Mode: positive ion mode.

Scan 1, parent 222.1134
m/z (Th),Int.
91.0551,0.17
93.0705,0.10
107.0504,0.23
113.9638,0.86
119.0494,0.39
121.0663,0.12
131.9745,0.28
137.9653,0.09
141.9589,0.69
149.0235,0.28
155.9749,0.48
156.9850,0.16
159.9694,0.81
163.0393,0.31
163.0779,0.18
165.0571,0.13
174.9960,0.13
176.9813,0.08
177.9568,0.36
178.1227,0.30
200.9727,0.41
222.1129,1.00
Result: Ion formula probably C12H16NO3+. This scan alone may not settle the call. Much of the strong signal is not assigned to this ion. Retention time: 277 s.

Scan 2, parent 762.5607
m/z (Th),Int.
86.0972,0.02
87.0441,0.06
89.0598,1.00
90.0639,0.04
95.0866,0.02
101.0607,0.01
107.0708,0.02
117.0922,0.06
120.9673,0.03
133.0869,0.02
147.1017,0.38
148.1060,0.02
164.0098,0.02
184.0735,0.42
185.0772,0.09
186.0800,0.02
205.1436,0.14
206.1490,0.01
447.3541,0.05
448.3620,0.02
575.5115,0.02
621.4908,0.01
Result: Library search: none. No confident formula. By mass alone: 117.0922 C6H13O2+, 89.0598 C4H9O2+, 87.0441 C4H7O2+. Often a marker: 89.0598 (polyethylene glycol unit); isomers are possible. Retention time: 282 s.

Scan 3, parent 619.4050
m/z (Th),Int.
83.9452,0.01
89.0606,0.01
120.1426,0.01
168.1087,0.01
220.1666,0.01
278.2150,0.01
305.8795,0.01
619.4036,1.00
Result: The ion is C30H60NaO11+. This ion alone may not settle the call. Retention time: 276 s.

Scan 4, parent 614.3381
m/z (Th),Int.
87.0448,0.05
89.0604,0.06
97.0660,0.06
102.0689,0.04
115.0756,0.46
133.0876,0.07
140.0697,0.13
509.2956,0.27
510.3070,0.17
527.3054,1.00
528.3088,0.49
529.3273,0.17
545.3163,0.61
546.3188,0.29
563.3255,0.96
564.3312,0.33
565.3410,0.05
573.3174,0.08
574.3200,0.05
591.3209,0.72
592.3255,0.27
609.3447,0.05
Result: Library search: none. No confident formula. By mass alone: 97.0660 C6H9O+, 89.0604 C4H9O2+. Retention time: 287 s.

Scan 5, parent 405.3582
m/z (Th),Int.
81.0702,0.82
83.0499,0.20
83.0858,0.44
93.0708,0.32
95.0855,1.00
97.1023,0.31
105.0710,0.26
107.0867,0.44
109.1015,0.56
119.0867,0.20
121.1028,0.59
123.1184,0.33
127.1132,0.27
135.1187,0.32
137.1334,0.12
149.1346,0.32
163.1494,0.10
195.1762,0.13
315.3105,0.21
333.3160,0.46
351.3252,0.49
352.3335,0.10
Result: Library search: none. No confident formula. Precursor loses 3 H2O to 351.3252. By mass alone: 163.1494 C12H19+, 137.1334 C10H17+, 119.0867 C9H11+, 109.1015 C8H13+, 107.0867 C8H11+, 105.0710 C8H9+, 97.1023 C7H13+, 95.0855 C7H11+, 93.0708 C7H9+, 83.0858 C6H11+, 83.0499 C5H7O+, 81.0702 C6H9+. Retention time: 274 s.

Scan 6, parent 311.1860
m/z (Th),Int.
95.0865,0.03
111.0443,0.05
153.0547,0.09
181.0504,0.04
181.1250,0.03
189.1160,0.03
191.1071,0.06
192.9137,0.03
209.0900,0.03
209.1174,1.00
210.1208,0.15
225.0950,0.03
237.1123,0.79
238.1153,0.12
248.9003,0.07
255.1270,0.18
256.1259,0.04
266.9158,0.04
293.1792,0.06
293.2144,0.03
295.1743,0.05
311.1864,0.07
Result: Ion formula probably C17H27O5+. This scan alone may not settle the call. (p = 0.81). Retention time: 274 s.
Peak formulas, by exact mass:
  m/z 111.0443 C6H7O2+
  m/z 153.0547 C8H9O3+
  m/z 181.0504 C9H9O4+
  m/z 191.1071 C12H15O2+
  m/z 209.1174 C12H17O3+
  m/z 237.1123 C13H17O4+
  m/z 311.1864 precursor

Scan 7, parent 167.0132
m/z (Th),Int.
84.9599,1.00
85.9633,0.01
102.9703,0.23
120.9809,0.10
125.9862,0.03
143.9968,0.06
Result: Reads as inorganic or metal-containing ion. (p = 0.80). Retention time: 281 s.

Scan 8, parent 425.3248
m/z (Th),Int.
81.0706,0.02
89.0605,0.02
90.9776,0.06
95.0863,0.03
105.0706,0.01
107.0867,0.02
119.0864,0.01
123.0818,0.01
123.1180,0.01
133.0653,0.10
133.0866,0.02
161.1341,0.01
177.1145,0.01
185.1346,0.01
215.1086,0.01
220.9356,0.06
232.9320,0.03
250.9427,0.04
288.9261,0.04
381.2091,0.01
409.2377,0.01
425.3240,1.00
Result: Ion formula probably C23H46NaO5+. This scan alone may not settle the call. Retention time: 280 s.

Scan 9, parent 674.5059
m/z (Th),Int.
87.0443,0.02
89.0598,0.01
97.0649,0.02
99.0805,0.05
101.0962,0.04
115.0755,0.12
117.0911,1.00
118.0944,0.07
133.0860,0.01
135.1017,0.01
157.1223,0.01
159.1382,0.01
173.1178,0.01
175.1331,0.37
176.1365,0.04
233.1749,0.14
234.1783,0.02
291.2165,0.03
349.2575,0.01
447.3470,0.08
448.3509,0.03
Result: Likely PPG (11), CC(O)COC(C)COC(C)COC(C)COC(C)COC(C)COC(C)COC(C)COC(C)COC(C)COC(C)CO (C33H68O12, [M+NH4]+). Class: Organooxygen compounds. (p = 0.71). Retention time: 283 s.
Peak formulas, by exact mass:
  m/z 99.0805 C6H11O+
  m/z 101.0962 C6H13O+
  m/z 115.0755 C6H11O2+
  m/z 117.0911 C6H13O2+
  m/z 175.1331 C9H19O3+
  m/z 233.1749 C12H25O4+
Structure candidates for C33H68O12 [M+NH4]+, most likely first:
  PPG (11), CC(O)COC(C)COC(C)COC(C)COC(C)COC(C)COC(C)COC(C)COC(C)COC(C)COC(C)CO: 0.71
  something else: 0.29

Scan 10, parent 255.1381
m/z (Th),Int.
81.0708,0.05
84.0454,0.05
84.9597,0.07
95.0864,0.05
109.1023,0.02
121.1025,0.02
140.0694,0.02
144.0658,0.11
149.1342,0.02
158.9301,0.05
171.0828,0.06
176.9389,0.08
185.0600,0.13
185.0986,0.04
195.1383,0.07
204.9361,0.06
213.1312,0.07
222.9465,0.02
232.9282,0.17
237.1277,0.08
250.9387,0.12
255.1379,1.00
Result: Ion C17H19O2+, likely [M+H]+ of C17H18O2; structure open. Retention time: 278 s.

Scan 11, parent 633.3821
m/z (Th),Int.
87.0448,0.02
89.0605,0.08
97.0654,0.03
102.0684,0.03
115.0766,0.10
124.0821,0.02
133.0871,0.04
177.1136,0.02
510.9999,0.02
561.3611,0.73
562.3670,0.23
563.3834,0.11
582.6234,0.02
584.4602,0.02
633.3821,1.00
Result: Ion formula probably C30H58NaO12+. (p = 0.51). Retention time: 279 s.
Peak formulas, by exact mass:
  m/z 89.0605 C4H9O2+
  m/z 115.0766 C6H11O2+
  m/z 133.0871 C6H13O3+
  m/z 563.3834 C29H55O10+
  m/z 633.3821 precursor

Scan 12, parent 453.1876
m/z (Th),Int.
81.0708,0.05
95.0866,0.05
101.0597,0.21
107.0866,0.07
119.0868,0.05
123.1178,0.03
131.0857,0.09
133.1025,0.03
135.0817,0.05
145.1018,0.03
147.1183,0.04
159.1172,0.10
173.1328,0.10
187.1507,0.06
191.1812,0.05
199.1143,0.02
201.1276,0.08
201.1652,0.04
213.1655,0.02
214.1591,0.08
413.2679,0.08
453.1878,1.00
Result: Ion C24H30NaO7+, likely [M+Na]+ of C24H30O7; structure open. This ion alone may not settle the call. (p = 0.74). Retention time: 284 s.
Peak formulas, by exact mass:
  m/z 81.0708 C6H9+
  m/z 95.0866 C7H11+
  m/z 101.0597 C5H9O2+
  m/z 107.0866 C8H11+
  m/z 119.0868 C9H11+
  m/z 123.1178 C9H15+
  m/z 131.0857 C10H11+
  m/z 133.1025 C10H13+
  m/z 135.0817 C9H11O+
  m/z 145.1018 C11H13+
  m/z 159.1172 C12H15+
  m/z 173.1328 C13H17+
  m/z 201.1276 C14H17O+
  m/z 201.1652 C15H21+
  m/z 213.1655 C16H21+
  m/z 453.1878 precursor

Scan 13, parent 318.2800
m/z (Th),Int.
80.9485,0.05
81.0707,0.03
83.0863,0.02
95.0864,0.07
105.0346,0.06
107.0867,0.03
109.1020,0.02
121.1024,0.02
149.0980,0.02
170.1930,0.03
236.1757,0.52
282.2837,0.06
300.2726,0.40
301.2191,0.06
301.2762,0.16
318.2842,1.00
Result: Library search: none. No confident formula. By mass alone: 107.0867 C8H11+, 95.0864 C7H11+, 81.0707 C6H9+. Retention time: 281 s.

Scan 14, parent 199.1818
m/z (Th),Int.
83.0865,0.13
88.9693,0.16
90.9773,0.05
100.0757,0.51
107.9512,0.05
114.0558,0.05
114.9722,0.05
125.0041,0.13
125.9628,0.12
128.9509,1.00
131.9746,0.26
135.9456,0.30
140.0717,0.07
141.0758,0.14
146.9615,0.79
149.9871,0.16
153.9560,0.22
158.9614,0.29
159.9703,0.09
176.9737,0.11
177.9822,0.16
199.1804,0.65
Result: Ion formula probably C11H23N2O+. The call may need more than this one scan. Much of the strong signal is not assigned to this ion. Retention time: 282 s.

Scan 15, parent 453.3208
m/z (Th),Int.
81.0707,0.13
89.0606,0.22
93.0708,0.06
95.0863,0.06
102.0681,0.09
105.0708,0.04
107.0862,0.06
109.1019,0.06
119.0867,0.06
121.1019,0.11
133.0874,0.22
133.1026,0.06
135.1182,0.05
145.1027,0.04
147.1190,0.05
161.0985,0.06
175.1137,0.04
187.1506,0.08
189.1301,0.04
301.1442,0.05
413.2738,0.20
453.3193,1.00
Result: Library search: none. No confident formula. By mass alone: 121.1019 C9H13+, 119.0867 C9H11+, 109.1019 C8H13+, 107.0862 C8H11+, 105.0708 C8H9+, 95.0863 C7H11+, 93.0708 C7H9+, 89.0606 C4H9O2+, 81.0707 C6H9+. Often a marker: 89.0606 (polyethylene glycol unit); isomers are possible. Retention time: 272 s.

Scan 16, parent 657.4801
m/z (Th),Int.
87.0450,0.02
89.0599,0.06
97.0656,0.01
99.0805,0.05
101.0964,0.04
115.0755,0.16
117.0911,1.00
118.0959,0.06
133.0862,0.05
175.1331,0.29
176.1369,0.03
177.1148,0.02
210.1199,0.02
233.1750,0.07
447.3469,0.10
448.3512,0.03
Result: Likely PPG (11), CC(O)COC(C)COC(C)COC(C)COC(C)COC(C)COC(C)COC(C)COC(C)COC(C)COC(C)CO (C33H68O12, [M+H]+). Class: Organooxygen compounds. (p = 0.88). Retention time: 283 s.
Peak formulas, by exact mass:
  m/z 89.0599 C4H9O2+ from *COC(C)CO
  m/z 99.0805 C6H11O+
  m/z 101.0964 C6H13O+
  m/z 115.0755 C6H11O2+
  m/z 117.0911 C6H13O2+
  m/z 133.0862 C6H13O3+
  m/z 175.1331 C9H19O3+
  m/z 233.1750 C12H25O4+
Structure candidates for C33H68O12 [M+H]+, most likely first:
  PPG (11), CC(O)COC(C)COC(C)COC(C)COC(C)COC(C)COC(C)COC(C)COC(C)COC(C)COC(C)CO: 0.88
  something else: 0.12

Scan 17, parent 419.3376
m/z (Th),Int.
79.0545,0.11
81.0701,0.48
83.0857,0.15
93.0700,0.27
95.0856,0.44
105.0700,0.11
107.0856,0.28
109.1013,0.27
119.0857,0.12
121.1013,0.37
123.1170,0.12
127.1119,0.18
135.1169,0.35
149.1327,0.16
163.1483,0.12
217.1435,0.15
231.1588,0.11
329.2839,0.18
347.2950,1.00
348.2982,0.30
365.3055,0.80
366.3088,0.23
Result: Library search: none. Tentative formulas, best first: C23H47O6+, score 0.46. Precursor loses 3 H2O to 365.3055. By mass alone: 163.1483 C12H19+, 149.1327 C11H17+, 135.1169 C10H15+, 123.1170 C9H15+, 121.1013 C9H13+, 119.0857 C9H11+, 109.1013 C8H13+, 107.0856 C8H11+, 105.0700 C8H9+, 95.0856 C7H11+, 93.0700 C7H9+, 83.0857 C6H11+, 81.0701 C6H9+, 79.0545 C6H7+. Retention time: 269 s.

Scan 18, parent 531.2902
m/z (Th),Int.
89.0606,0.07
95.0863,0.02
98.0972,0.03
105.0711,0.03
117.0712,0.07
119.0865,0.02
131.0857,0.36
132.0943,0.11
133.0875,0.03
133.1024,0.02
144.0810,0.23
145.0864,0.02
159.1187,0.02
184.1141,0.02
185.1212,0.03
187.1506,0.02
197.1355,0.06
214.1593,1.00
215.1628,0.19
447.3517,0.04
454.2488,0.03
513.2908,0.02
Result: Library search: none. Tentative formulas, best first: C29H43N2O5S+, score 0.09. By mass alone: 144.0810 C10H10N+, 131.0857 C10H11+, 117.0712 C9H9+, 89.0606 C4H9O2+. Retention time: 282 s.

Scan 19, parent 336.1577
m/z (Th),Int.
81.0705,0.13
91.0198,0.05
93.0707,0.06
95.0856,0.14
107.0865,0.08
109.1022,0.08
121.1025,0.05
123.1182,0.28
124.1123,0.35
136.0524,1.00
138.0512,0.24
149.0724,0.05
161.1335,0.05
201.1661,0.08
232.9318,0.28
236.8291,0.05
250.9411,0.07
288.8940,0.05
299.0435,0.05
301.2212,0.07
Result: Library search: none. Tentative formulas, best first: C14H27NO6P+, score 0.29. By mass alone: 161.1335 C12H17+, 124.1123 C8H14N+, 109.1022 C8H13+, 107.0865 C8H11+, 95.0856 C7H11+, 93.0707 C7H9+, 81.0705 C6H9+. Retention time: 281 s.

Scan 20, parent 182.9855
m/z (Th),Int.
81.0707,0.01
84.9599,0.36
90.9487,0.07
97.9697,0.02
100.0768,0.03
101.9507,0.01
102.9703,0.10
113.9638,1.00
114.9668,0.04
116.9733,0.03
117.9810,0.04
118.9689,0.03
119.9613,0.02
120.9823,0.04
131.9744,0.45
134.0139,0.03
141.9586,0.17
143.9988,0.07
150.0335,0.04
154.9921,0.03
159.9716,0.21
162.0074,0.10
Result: Reads as inorganic or metal-containing ion. (p = 0.80). Retention time: 273 s.

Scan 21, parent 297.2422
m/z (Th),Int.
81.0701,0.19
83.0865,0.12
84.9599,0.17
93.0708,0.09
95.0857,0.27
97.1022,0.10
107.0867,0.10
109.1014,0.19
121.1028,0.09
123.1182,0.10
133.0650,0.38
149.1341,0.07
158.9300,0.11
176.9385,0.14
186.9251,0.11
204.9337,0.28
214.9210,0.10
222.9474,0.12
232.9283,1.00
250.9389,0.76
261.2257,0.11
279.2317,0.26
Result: The ion is C18H33O3+. This scan alone may not settle the call. Much of the strong signal is not assigned to this ion. Retention time: 279 s.

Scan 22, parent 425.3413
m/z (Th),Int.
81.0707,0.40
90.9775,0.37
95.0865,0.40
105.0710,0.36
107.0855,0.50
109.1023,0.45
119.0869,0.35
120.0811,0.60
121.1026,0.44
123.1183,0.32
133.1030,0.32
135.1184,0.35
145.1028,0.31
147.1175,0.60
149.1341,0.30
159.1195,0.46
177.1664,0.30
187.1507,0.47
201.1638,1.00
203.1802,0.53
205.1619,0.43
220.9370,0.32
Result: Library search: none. No confident formula. By mass alone: 147.1175 C11H15+, 120.0811 C8H10N+, 109.1023 C8H13+, 107.0855 C8H11+, 105.0710 C8H9+, 95.0865 C7H11+, 81.0707 C6H9+. Often a marker: 120.0811 (phenylalanine immonium); isomers are possible. Retention time: 289 s.

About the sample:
Source: Zea mays
Instrument: Q-Exactive
Preparation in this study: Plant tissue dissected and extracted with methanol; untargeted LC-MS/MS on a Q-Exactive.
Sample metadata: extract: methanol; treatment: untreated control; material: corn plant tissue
Dataset: Corn-Bacillus Interaction V
